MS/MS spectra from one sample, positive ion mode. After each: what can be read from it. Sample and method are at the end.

{"spectrum_id": 1, "precursor_mz": 599.4102, "peak_list": [[147.0799, 88, "C10H11O+"], [151.0743, 102], [165.0907, 569, "C10H13O2+"], [203.1436, 236, "C14H19O+"], [221.1538, 1000, "C14H21O2+"], [222.1564, 156], [247.1700, 140, "C16H23O2+"], [287.2005, 146, "C19H27O2+"], [327.2333, 97, "C22H31O2+"], [365.2450, 80], [391.2653, 110], [419.2962, 138, "C29H39O2+ loss of C11H16O2"], [427.2844, 83, "C27H39O4+ loss of C13H16"], [599.4107, 461, "C40H55O4+ precursor"]]}
Interpretation: Tentative composition C40H55O4+. Confidence 0.76. Retention time: 7.4 min.

{"spectrum_id": 2, "precursor_mz": 723.4940, "peak_list": [[148.9967, 429, "C2H7NaO4P+"], [183.0415, 101], [263.2356, 112, "C16H32NaO+"], [337.2742, 128, "C21H37O3+"], [551.5018, 128], [575.5050, 174, "C37H67O4+ loss of C2H6NaO4P"], [597.4894, 1000], [598.4928, 469], [599.5017, 607, "C37H68NaO4+ loss of C2H5O4P"], [600.5076, 229], [601.5200, 335], [602.5180, 107], [721.4916, 101], [723.4953, 419]]}
Interpretation: Tentative composition C39H73NaO8P+. Another ion of the same compound would help confirm this. Confidence 0.77. Retention time: 8.1 min.

{"spectrum_id": 3, "precursor_mz": 701.5080, "peak_list": [[95.0877, 48], [109.1019, 77, "C8H13+"], [183.0406, 105], [201.0528, 47, "C5H14O6P+"], [239.2376, 67, "C16H31O+"], [263.2358, 58], [313.2780, 113], [337.2740, 53, "C21H37O3+"], [575.5046, 1000, "C37H67O4+ loss of C2H7O4P"], [576.4507, 62], [576.5061, 468], [577.5126, 183], [578.5227, 104], [644.0125, 63]]}
Interpretation: Tentatively 1-palmitoyl-2-linoleoyl-glycero-3-phosphoethanol, CCCCCC=CCC=CCCCCCCCC(=O)OC(COC(=O)CCCCCCCCCCCCCCC)COP(=O)(O)OCC or a related isomer (C39H73O8P, [M+H]+). Confidence 0.55. Retention time: 7.0 min.
Candidates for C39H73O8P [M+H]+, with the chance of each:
- 55% 1-palmitoyl-2-linoleoyl-glycero-3-phosphoethanol, CCCCCC=CCC=CCCCCCCCC(=O)OC(COC(=O)CCCCCCCCCCCCCCC)COP(=O)(O)OCC
- 13% CCCCCC=CCC=CCCCCCCCC(=O)OCC(COP(=O)(O)OCC)OC(=O)CCCCCCCCCCCCCCC
- 3% CCCCCC=CCC=CCCCCCCCC(=O)OC(COC(=O)C(C)CCCCCCCCCCCCC)COP(=O)(O)OCC
- 29% none of these

{"spectrum_id": 4, "precursor_mz": 701.5137, "peak_list": [[109.1021, 46, "C8H13+"], [183.0416, 107, "C5H12O5P+"], [239.2370, 86, "C16H31O+"], [263.2391, 99], [313.2747, 95, "C19H37O3+"], [337.2742, 60, "C21H37O3+"], [575.5040, 1000, "C37H67O4+ loss of C2H7O4P"], [576.5066, 521], [577.5126, 144], [578.5211, 51]]}
Interpretation: Tentatively 1-palmitoyl-2-linoleoyl-glycero-3-phosphoethanol, CCCCCC=CCC=CCCCCCCCC(=O)OC(COC(=O)CCCCCCCCCCCCCCC)COP(=O)(O)OCC or a related isomer (C39H73O8P, [M+H]+). Likely class: Glycerophospholipids. Confidence 0.56. Retention time: 8.0 min.
Candidates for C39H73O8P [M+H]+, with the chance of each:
- 56% 1-palmitoyl-2-linoleoyl-glycero-3-phosphoethanol, CCCCCC=CCC=CCCCCCCCC(=O)OC(COC(=O)CCCCCCCCCCCCCCC)COP(=O)(O)OCC
- 13% CCCCCC=CCC=CCCCCCCCC(=O)OCC(COP(=O)(O)OCC)OC(=O)CCCCCCCCCCCCCCC
- 3% CCCCCC=CCC=CCCCCCCCC(=O)OC(COC(=O)C(C)CCCCCCCCCCCCC)COP(=O)(O)OCC
- 28% none of these

{"spectrum_id": 5, "precursor_mz": 463.2825, "peak_list": [[81.0709, 52, "C6H9+"], [95.0863, 41, "C7H11+"], [98.9862, 49], [109.1015, 94, "C8H13+"], [127.0149, 125, "C2H8O4P+"], [133.1021, 42, "C10H13+"], [155.0097, 81, "C3H8O5P+"], [183.0411, 86, "C5H12O5P+"], [201.0517, 48, "C5H14O6P+"], [337.2736, 1000, "C21H37O3+ loss of C2H7O4P"], [338.2758, 194], [339.2795, 41]]}
Interpretation: Tentatively CCCCCC=CCC=CCCCCCCCC(=O)OCC(O)COP(=O)(O)OCC or a related isomer (C23H43O7P, [M+H]+). Likely class: Glycerophospholipids. Confidence 0.53. Retention time: 7.4 min.
Candidates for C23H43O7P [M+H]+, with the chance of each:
- 41% CCCCCC=CCC=CCCCCCCCC(=O)OCC(O)COP(=O)(O)OCC
- 5% CCCCCC=CCC=CCCCCCCCC(=O)OC(CO)COP(=O)(O)OCC (in silico)
- 54% none of these

{"spectrum_id": 6, "precursor_mz": 795.4172, "peak_list": [[141.0182, 304, "C6H5O4+"], [159.0291, 214, "C6H7O5+"], [189.1634, 114, "C14H21+"], [191.1795, 637, "C14H23+"], [192.1821, 96], [203.1793, 529, "C15H23+"], [205.1951, 174, "C15H25+"], [245.0285, 89, "C9H9O8+"], [247.1691, 83, "C16H23O2+"], [249.1848, 297, "C16H25O2+"], [263.0396, 176, "C9H11O9+"], [393.3526, 154, "C29H45+"], [439.3577, 1000, "C30H47O2+"], [440.3605, 340]]}
Interpretation: Tentatively Betavulgaroside IV, CC1(C)CCC2(C(=O)O)CCC3(C)C(=CCC4C5(C)CCC(OC6OC(C(=O)O)C(O)C(OC(OCC(=O)O)C(O)C(=O)O)C6O)C(C)(C)C5CCC43C)C2C1 or a related isomer (C41H62O15, [M+H]+). Confidence 0.51. Retention time: 5.5 min.
Candidates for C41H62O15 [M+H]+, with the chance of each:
- 51% Betavulgaroside IV, CC1(C)CCC2(C(=O)O)CCC3(C)C(=CCC4C5(C)CCC(OC6OC(C(=O)O)C(O)C(OC(OCC(=O)O)C(O)C(=O)O)C6O)C(C)(C)C5CCC43C)C2C1
- 49% none of these

{"spectrum_id": 7, "precursor_mz": 504.2800, "peak_list": [[86.0966, 221, "C5H12N+"], [132.1025, 716, "C6H14NO2+"], [133.1023, 266], [137.0596, 589, "C8H9O2+"], [147.0816, 211], [147.1165, 221, "C11H15+"], [175.0760, 447, "C11H11O2+"], [175.1101, 532], [193.1232, 574, "C12H17O2+"], [260.1987, 205], [278.2120, 358, "C17H28NO2+"], [311.1280, 239], [324.2167, 1000, "C18H30NO4+ loss of C6H12O6"], [325.2237, 230, "C18H31NO4+•"]]}
Interpretation: Tentative composition C24H42NO10+. Likely class: Fatty Acyls. Confidence 0.90. Retention time: 4.0 min.

{"spectrum_id": 8, "precursor_mz": 701.5117, "peak_list": [[83.0868, 47], [183.0406, 55], [239.2382, 98], [263.2444, 77], [313.2740, 103, "C19H37O3+"], [314.2779, 42], [337.2745, 54, "C21H37O3+"], [575.3588, 44], [575.5050, 1000, "C37H67O4+ loss of C2H7O4P"], [576.5098, 326], [577.5172, 143, "C37H69O4+ loss of C2H5O4P"], [578.5181, 56], [601.5238, 47]]}
Interpretation: Tentatively 1-palmitoyl-2-linoleoyl-glycero-3-phosphoethanol, CCCCCC=CCC=CCCCCCCCC(=O)OC(COC(=O)CCCCCCCCCCCCCCC)COP(=O)(O)OCC or a related isomer (C39H73O8P, [M+H]+). Confidence 0.54. Retention time: 6.9 min.
Candidates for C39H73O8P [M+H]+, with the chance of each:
- 54% 1-palmitoyl-2-linoleoyl-glycero-3-phosphoethanol, CCCCCC=CCC=CCCCCCCCC(=O)OC(COC(=O)CCCCCCCCCCCCCCC)COP(=O)(O)OCC
- 13% CCCCCC=CCC=CCCCCCCCC(=O)OCC(COP(=O)(O)OCC)OC(=O)CCCCCCCCCCCCCCC
- 3% CCCCCC=CCC=CCCCCCCCC(=O)OC(COC(=O)C(C)CCCCCCCCCCCCC)COP(=O)(O)OCC
- 30% none of these

{"spectrum_id": 9, "precursor_mz": 475.2988, "peak_list": [[251.0470, 930, "C12H12O4P+"], [252.0452, 101], [307.1098, 1000, "C16H20O4P+ loss of C12H24"], [308.1143, 235], [363.1710, 735, "C20H28O4P+ loss of C8H16"], [364.1776, 122], [419.2448, 71], [420.2434, 55]]}
Interpretation: Likely formula C28H43O4P ([M+H]+, ion C28H44O4P+). Confidence 0.90. Retention time: 8.4 min.
Candidates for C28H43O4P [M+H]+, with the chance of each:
- 30% bis(2,4-ditert-butylphenyl) hydrogen phosphate, CC(C)(C)c1ccc(OP(=O)(O)Oc2ccc(C(C)(C)C)cc2C(C)(C)C)c(C(C)(C)C)c1
- 7% bis(2,6-ditert-butylphenyl) hydrogen phosphate, CC(C)(C)c1cccc(C(C)(C)C)c1OP(=O)(O)Oc1c(C(C)(C)C)cccc1C(C)(C)C
- 4% CC(C)(C)CC(C)(C)c1ccc(OP(=O)(O)Oc2ccc(C(C)(C)CC(C)(C)C)cc2)cc1
- 3% bis(3,5-ditert-butylphenyl) hydrogen phosphate, CC(C)(C)c1cc(OP(=O)(O)Oc2cc(C(C)(C)C)cc(C(C)(C)C)c2)cc(C(C)(C)C)c1
- 56% none of these

{"spectrum_id": 10, "precursor_mz": 701.5123, "peak_list": [[81.0703, 46, "C6H9+"], [183.0390, 85], [184.0728, 149, "C9H12O4+•"], [239.2370, 83, "C16H31O+"], [263.2380, 42, "C18H31O+"], [313.2759, 93], [337.2745, 56, "C21H37O3+"], [575.5037, 1000, "C37H67O4+ loss of C2H7O4P"], [576.5096, 470], [577.5173, 172, "C37H69O4+ loss of C2H5O4P"]]}
Interpretation: Tentatively 1-palmitoyl-2-linoleoyl-glycero-3-phosphoethanol, CCCCCC=CCC=CCCCCCCCC(=O)OC(COC(=O)CCCCCCCCCCCCCCC)COP(=O)(O)OCC or a related isomer (C39H73O8P, [M+H]+). Confidence 0.55. Retention time: 7.5 min.
Candidates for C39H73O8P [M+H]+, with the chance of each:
- 55% 1-palmitoyl-2-linoleoyl-glycero-3-phosphoethanol, CCCCCC=CCC=CCCCCCCCC(=O)OC(COC(=O)CCCCCCCCCCCCCCC)COP(=O)(O)OCC
- 13% CCCCCC=CCC=CCCCCCCCC(=O)OCC(COP(=O)(O)OCC)OC(=O)CCCCCCCCCCCCCCC
- 3% CCCCCC=CCC=CCCCCCCCC(=O)OC(COC(=O)C(C)CCCCCCCCCCCCC)COP(=O)(O)OCC
- 29% none of these

{"spectrum_id": 11, "precursor_mz": 488.2859, "peak_list": [[86.0975, 204], [93.0696, 70, "C7H9+"], [132.1015, 1000, "C6H14NO2+"], [133.1036, 187], [135.1169, 428, "C10H15+"], [149.1325, 596, "C11H17+"], [150.1361, 93], [177.1276, 302, "C12H17O+"], [195.1355, 87], [262.2157, 364, "C17H28NO+"], [263.2193, 78], [308.2218, 728, "C18H30NO3+ loss of C6H12O6"], [309.2246, 217], [326.2324, 178, "C18H32NO4+ loss of C6H10O5"]]}
Interpretation: Likely formula C24H41NO9 ([M+H]+, ion C24H42NO9+). Confidence 0.79. Retention time: 4.8 min.

{"spectrum_id": 12, "precursor_mz": 723.4960, "peak_list": [[148.9969, 453], [183.0421, 84, "C5H12O5P+"], [263.2360, 135, "C18H31O+"], [337.2747, 121, "C21H37O3+"], [551.5002, 194], [575.5056, 134, "C37H67O4+ loss of C4H5O4P"], [597.4881, 1000], [598.4889, 388], [599.5036, 477, "C39H67O4+ loss of C2H5O4P"], [600.5078, 155], [601.5186, 287, "C39H69O4+ loss of C2H3O4P"], [602.5220, 117], [721.4854, 100], [723.4944, 310, "C41H72O8P+ precursor"]]}
Interpretation: Likely formula C41H71O8P ([M+H]+, ion C41H72O8P+). This scan alone may not settle the call. Confidence 0.82. Retention time: 8.1 min.
Candidates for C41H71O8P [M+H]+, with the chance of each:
- 30% CCC=CCC=CCC=CCCCCCCCC(=O)OC(COC(=O)CCCCCCCC=CCC=CCCCCC)COP(=O)(O)OCC
- 70% none of these

{"spectrum_id": 13, "precursor_mz": 979.4521, "peak_list": [[175.1486, 45, "C13H19+"], [191.1782, 63], [203.0166, 96, "C5H8NaO7+"], [203.1803, 65, "C15H23+"], [205.1940, 62], [361.0385, 918, "C11H14NaO12+"], [362.0427, 109], [379.0463, 47, "C20H11O8+"], [439.3597, 158], [440.3625, 96, "C28H49NaO2+•"], [441.3619, 50], [641.4047, 134], [977.4360, 136], [979.4524, 1000, "C47H72NaO20+ precursor"]]}
Interpretation: [M+Na]+ of C47H72O20; probably Betavulgaroside III, CC1(C)CCC2(C(=O)OC3OC(CO)C(O)C(O)C3O)CCC3(C)C(=CCC4C5(C)CCC(OC6OC(C(=O)O)C(O)C(OC(OCC(=O)O)C(O)C(=O)O)C6O)C(C)(C)C5CCC43C)C2C1 or a near isomer. Confidence 0.76. Retention time: 5.5 min.
Candidates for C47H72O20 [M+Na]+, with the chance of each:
- 76% Betavulgaroside III, CC1(C)CCC2(C(=O)OC3OC(CO)C(O)C(O)C3O)CCC3(C)C(=CCC4C5(C)CCC(OC6OC(C(=O)O)C(O)C(OC(OCC(=O)O)C(O)C(=O)O)C6O)C(C)(C)C5CCC43C)C2C1
- 24% none of these

{"spectrum_id": 14, "precursor_mz": 701.5113, "peak_list": [[183.0418, 77, "C5H12O5P+"], [239.2364, 66, "C16H31O+"], [263.2368, 54, "C18H31O+"], [313.2752, 100, "C19H37O3+"], [337.2718, 47], [575.5049, 1000, "C37H67O4+ loss of C2H7O4P"], [576.5084, 464], [577.5168, 134]]}
Interpretation: Tentatively 1-palmitoyl-2-linoleoyl-glycero-3-phosphoethanol, CCCCCC=CCC=CCCCCCCCC(=O)OC(COC(=O)CCCCCCCCCCCCCCC)COP(=O)(O)OCC or a related isomer (C39H73O8P, [M+H]+). Likely class: Glycerophospholipids. Confidence 0.56. Retention time: 8.6 min.
Candidates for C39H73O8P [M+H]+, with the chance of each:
- 56% 1-palmitoyl-2-linoleoyl-glycero-3-phosphoethanol, CCCCCC=CCC=CCCCCCCCC(=O)OC(COC(=O)CCCCCCCCCCCCCCC)COP(=O)(O)OCC
- 13% CCCCCC=CCC=CCCCCCCCC(=O)OCC(COP(=O)(O)OCC)OC(=O)CCCCCCCCCCCCCCC
- 3% CCCCCC=CCC=CCCCCCCCC(=O)OC(COC(=O)C(C)CCCCCCCCCCCCC)COP(=O)(O)OCC
- 28% none of these

{"spectrum_id": 15, "precursor_mz": 510.2679, "peak_list": [[348.2198, 54], [379.1677, 47], [382.1922, 51], [396.1979, 52, "C18H31NNaO7+ loss of C6H10O2"], [397.1824, 407, "C18H30NaO8+ loss of C6H11NO"], [398.1915, 51], [510.2683, 1000, "C24H41NNaO9+ precursor"]]}
Interpretation: Likely formula C24H41NO9 ([M+Na]+, ion C24H41NNaO9+). Another ion of the same compound would help confirm this. Confidence 0.76. Retention time: 4.8 min.

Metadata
Source given for the study: food metagenome
Mass spectrometer: maXis
Material: red chard
Method: dilution 1x
Project: GFOP - subsets - Qemistree
